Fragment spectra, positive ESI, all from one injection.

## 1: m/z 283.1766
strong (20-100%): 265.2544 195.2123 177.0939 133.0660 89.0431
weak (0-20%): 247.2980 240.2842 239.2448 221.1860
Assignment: Ion formula C12H27O7+; adduct and structure open. This scan alone may not settle the call. Elutes at 2.6 min.

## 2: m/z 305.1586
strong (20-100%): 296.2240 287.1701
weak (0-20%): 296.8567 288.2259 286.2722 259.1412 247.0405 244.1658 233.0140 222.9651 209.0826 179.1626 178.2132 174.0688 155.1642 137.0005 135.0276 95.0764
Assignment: Best ion formula, uncertain: C12H26NaO7+. Another ion of the same compound would help confirm this. Much of the strong signal is not assigned to this ion. Elutes at 2.5 min.

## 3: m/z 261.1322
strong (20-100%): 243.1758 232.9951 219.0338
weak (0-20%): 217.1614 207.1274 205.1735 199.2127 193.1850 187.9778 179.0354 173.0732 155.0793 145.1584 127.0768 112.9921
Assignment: Best ion formula, uncertain: C10H22NaO6+. This scan alone may not settle the call. Much of the strong signal is not assigned to this ion. Elutes at 2.6 min.

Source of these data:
Organism: Homo sapiens
Acquired on: LTQ Orbitrap Velos
This injection: material: cells; time: 48 h; strain: HEK293T; treatment: viral protein N plasmid
Project: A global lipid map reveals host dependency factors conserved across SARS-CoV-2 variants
